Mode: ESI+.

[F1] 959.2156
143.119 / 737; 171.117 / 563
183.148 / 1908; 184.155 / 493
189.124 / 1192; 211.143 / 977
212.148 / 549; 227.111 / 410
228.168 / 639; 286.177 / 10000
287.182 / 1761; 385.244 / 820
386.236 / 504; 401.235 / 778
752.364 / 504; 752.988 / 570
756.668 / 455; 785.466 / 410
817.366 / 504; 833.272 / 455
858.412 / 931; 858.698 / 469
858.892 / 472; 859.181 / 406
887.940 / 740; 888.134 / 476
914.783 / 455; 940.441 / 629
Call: Small ions: 171.117 C13H15+, 143.119 C7H15N2O+. RT 3.6 min.

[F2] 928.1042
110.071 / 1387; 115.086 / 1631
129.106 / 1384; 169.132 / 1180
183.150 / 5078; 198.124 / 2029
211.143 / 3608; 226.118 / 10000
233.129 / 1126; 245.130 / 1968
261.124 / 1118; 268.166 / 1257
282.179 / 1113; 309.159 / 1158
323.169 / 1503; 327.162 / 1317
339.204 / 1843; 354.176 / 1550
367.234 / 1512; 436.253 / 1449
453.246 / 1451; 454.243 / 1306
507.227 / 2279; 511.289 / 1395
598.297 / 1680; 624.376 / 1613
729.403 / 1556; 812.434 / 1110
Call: Small ions: 115.086 C5H11N2O+. RT 4.9 min.

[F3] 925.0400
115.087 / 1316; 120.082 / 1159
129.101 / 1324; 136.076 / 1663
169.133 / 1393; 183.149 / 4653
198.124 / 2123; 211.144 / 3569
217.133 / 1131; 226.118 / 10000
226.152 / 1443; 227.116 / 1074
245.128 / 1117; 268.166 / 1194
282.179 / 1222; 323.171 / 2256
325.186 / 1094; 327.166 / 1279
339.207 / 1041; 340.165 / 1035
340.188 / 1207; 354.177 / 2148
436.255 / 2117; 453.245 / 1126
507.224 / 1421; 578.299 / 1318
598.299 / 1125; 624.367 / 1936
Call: Small ions: 136.076 C8H10NO+, 120.082 C8H10N+, 115.087 C5H11N2O+. Commonly read as 136.076 (tyrosine immonium), though other structures fit. RT 5.0 min.

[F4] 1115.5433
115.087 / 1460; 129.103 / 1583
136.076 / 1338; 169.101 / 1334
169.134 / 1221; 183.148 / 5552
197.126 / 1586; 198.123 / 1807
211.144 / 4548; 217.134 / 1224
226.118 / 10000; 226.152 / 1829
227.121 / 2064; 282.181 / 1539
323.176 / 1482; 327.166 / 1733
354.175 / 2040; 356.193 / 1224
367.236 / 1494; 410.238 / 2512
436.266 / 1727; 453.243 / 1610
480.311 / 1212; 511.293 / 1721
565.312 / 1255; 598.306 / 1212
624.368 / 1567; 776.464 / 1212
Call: Small ions: 169.134 C9H17N2O+, 169.101 C13H13+, 136.076 C8H10NO+, 129.103 C6H13N2O+, 115.087 C5H11N2O+. RT 5.1 min.

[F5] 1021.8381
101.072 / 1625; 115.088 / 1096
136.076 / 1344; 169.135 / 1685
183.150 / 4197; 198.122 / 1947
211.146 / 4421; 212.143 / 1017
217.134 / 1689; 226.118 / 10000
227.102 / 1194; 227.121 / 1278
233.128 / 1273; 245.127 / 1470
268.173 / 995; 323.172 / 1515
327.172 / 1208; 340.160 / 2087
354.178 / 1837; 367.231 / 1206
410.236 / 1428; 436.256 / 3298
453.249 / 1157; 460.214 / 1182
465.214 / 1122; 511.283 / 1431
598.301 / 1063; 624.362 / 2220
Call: Small ions: 136.076 C8H10NO+, 101.072 C4H9N2O+. RT 5.1 min.

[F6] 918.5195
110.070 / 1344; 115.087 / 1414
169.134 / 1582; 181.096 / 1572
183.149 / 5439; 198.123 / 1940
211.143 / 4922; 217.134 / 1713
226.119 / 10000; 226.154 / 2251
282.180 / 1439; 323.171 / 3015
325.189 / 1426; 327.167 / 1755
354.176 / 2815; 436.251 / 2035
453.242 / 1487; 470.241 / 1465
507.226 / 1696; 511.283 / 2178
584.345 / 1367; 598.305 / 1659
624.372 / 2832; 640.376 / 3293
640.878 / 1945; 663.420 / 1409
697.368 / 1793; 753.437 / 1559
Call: Small ions: 169.134 C9H17N2O+, 115.087 C5H11N2O+. RT 5.1 min.

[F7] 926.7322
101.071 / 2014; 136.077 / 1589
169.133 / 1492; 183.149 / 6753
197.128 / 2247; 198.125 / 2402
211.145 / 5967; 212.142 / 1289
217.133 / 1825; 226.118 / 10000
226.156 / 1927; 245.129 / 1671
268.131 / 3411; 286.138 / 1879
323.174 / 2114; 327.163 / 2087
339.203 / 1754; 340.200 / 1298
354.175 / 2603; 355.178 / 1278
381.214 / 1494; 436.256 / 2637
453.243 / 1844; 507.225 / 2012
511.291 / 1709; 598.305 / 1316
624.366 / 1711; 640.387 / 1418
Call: Small ions: 136.077 C8H10NO+, 101.071 C4H9N2O+. Commonly read as 136.077 (tyrosine immonium), though other structures fit. RT 5.2 min.

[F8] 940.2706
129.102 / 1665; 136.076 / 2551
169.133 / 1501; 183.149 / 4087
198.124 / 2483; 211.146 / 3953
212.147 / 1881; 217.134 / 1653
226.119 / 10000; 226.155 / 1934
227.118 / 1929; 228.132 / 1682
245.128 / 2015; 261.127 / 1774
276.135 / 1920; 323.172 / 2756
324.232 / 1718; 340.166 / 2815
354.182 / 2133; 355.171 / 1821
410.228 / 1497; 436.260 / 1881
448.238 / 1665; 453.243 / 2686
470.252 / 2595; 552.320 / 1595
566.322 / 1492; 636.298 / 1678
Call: Small ions: 136.076 C8H10NO+, 129.102 C6H13N2O+. Commonly read as 136.076 (tyrosine immonium), though other structures fit. RT 5.3 min.

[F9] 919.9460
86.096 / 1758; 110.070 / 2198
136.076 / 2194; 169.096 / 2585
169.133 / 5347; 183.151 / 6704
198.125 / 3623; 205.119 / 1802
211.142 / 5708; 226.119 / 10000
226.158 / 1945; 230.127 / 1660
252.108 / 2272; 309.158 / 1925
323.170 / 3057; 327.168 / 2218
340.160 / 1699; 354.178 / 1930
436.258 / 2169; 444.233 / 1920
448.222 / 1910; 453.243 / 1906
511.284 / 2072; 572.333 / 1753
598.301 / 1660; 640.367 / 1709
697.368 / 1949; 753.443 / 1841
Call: Small ions: 136.076 C8H10NO+, 86.096 C5H12N+. Commonly read as 136.076 (tyrosine immonium), 86.096 (leucine or isoleucine immonium), though other structures fit. RT 5.3 min.

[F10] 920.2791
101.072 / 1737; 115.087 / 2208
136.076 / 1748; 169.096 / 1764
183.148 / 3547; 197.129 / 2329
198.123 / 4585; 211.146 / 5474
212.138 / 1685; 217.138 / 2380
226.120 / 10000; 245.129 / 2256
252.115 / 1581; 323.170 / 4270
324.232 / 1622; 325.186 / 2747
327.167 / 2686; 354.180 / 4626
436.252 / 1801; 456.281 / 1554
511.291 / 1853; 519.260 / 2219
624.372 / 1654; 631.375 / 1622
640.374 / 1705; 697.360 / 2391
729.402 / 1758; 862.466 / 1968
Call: Small ions: 136.076 C8H10NO+, 115.087 C5H11N2O+. Commonly read as 136.076 (tyrosine immonium), though other structures fit. RT 5.4 min.

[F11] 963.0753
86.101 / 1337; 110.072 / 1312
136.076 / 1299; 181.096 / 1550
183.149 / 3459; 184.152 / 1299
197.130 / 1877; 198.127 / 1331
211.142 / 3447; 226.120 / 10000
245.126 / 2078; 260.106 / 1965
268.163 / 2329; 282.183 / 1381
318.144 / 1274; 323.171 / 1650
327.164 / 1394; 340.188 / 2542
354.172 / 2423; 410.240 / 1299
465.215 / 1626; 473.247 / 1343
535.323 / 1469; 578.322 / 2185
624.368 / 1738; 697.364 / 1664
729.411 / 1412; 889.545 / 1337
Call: Small ions: 136.076 C8H10NO+. RT 5.4 min.

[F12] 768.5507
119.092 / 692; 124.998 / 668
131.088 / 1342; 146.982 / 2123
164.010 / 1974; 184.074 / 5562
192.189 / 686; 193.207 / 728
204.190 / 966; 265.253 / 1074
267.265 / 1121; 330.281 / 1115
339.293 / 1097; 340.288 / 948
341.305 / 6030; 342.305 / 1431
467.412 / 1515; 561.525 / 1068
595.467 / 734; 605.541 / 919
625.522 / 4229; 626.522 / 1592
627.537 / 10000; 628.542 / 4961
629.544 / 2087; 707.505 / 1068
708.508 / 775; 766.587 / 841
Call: Ion formula probably C43H79NO8P+. Class: Glycerophospholipids. Estimated probability 0.80. RT 8.5 min.
Peak assignments: 627.537 C41H71O4+; 595.467 C32H68O7P+; 561.525 C37H69O3+; 341.305 C21H41O3+; 339.293 C24H37N+•; 265.253 C18H33O+; 184.074 C5H15NO4P+; 164.010 C4H7NO4P+

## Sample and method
Species: Homo sapiens
Acquired on: maXis
Clinical group: healthy
Extract: methanol-water (4:1)
Material: breast milk
Method: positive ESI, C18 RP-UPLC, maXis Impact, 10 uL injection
Keywords: breast milk, GNPS, SEED CMI
